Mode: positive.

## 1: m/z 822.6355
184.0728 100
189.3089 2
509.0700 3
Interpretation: Likely formula C48H88NO7P ([M+H]+, ion C48H89NO7P+). A better scan would help confirm this. (p = 0.75).
Peak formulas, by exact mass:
  m/z 184.0728 C5H15NO4P+

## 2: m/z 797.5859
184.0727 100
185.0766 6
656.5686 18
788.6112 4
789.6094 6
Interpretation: Ion formula C45H83NO8P+; adduct and structure open. Likely class: Glycerophospholipids. The selected precursor is its M+1 isotope peak. (p = 0.94).

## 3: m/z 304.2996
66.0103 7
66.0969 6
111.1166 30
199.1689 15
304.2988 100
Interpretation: Best ion formula, uncertain: C21H38N+. (p = 0.52).
Peak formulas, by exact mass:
  m/z 304.2988 C21H38N+ precursor
  m/z 111.1166 C8H15+

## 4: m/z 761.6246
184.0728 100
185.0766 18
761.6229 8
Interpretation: Likely the lipid PC O-35:1 (C43H86NO7P, [M+H]+). The selected precursor is its M+1 isotope peak. (p = 0.86).

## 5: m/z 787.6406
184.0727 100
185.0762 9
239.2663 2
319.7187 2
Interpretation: Best ion formula, uncertain: C45H89NO7P+.

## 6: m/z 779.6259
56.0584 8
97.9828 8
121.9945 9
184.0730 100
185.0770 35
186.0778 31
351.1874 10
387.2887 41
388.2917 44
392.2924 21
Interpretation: Best ion formula, uncertain: C42H88N2O8P+. (p = 0.65).
Peak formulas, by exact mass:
  m/z 387.2887 C25H39O3+
  m/z 184.0730 C5H15NO4P+

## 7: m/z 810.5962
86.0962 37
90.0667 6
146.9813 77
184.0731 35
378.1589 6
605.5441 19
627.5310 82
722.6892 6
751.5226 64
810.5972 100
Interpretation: Best ion formula, uncertain: C44H86NNaO8P+. A better scan would help confirm this. (p = 0.90).
Peak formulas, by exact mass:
  m/z 810.5972 C44H86NNaO8P+ precursor
  m/z 751.5226 C41H77NaO8P+
  m/z 605.5441 C37H74NaO4+
  m/z 146.9813 C2H5NaO4P+
  m/z 86.0962 C5H12N+

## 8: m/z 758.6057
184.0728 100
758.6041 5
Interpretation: Likely formula C43H84NO7P ([M+H]+, ion C43H85NO7P+). Likely class: Glycerophospholipids. A better scan would help confirm this. (p = 0.92).
Peak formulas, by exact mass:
  m/z 758.6041 C43H85NO7P+ precursor
  m/z 184.0728 C5H15NO4P+

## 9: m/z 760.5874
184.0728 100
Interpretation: Likely the lipid PC 34:1 (C42H82NO8P, [M+H]+). A better scan would help confirm this. (p = 0.80).
Peak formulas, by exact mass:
  m/z 184.0728 C5H15NO4P+

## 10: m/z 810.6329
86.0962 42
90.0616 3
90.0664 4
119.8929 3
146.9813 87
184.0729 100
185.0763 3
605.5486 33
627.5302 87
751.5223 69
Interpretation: Best ion formula, uncertain: C47H89NO7P+.
Peak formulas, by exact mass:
  m/z 627.5302 C41H71O4+
  m/z 605.5486 C39H73O4+
  m/z 184.0729 C5H15NO4P+
  m/z 86.0962 C5H12N+

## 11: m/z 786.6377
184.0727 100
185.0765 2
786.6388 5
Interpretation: Best ion formula, uncertain: C45H89NO7P+.
Peak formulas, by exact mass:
  m/z 786.6388 C45H89NO7P+ precursor
  m/z 184.0727 C5H15NO4P+

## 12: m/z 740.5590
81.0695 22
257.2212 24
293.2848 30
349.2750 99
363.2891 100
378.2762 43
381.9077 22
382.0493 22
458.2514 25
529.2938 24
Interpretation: Likely formula C42H78NO7P ([M+H]+, ion C42H79NO7P+). Likely class: Glycerophospholipids. (p = 0.87).
Peak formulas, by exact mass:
  m/z 363.2891 C23H39O3+
  m/z 349.2750 C25H35N+•
  m/z 81.0695 C6H9+

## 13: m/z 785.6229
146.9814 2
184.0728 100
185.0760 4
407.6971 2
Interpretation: Best ion formula, uncertain: C45H87NO7P+.

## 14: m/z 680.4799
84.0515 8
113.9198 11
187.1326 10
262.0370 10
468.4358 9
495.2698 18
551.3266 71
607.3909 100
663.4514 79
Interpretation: [M+NH4]+ of C42H63O4P, probably Tris(2,4-di-tert-butylphenyl)phosphate, CC(C)(C)c1ccc(OP(=O)(Oc2ccc(C(C)(C)C)cc2C(C)(C)C)Oc2ccc(C(C)(C)C)cc2C(C)(C)C)c(C(C)(C)C)c1. Likely class: Organic phosphoric acids and derivatives. (p = 0.71).
Peak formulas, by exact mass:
  m/z 663.4514 C42H64O4P+
  m/z 607.3909 C38H56O4P+
  m/z 551.3266 C34H48O4P+
Chance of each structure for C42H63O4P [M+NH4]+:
  0.71 Tris(2,4-di-tert-butylphenyl)phosphate, CC(C)(C)c1ccc(OP(=O)(Oc2ccc(C(C)(C)C)cc2C(C)(C)C)Oc2ccc(C(C)(C)C)cc2C(C)(C)C)c(C(C)(C)C)c1
  0.04 tris(3,5-ditert-butylphenyl) phosphate, CC(C)(C)c1cc(OP(=O)(Oc2cc(C(C)(C)C)cc(C(C)(C)C)c2)Oc2cc(C(C)(C)C)cc(C(C)(C)C)c2)cc(C(C)(C)C)c1
  0.25 something else

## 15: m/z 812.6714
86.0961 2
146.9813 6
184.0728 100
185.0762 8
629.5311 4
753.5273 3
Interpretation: Likely the lipid SM 42:3;O2 (C47H91N2O6P, [M+H]+). The selected precursor is its M+1 isotope peak. (p = 0.89).

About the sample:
Sample origin: Homo sapiens
Instrument: Thermo Q Exactive Orbitrap
Extract: butanol-methanol 1:1
Strain: CWR22res
Material: prostate cancer cells
Genotype: empty vector control
This injection: condition: CWR22res_EV; chromatography: Reversed phase; Acquity CSH C18 (100 x 2.1mm, 1.7um)
Project: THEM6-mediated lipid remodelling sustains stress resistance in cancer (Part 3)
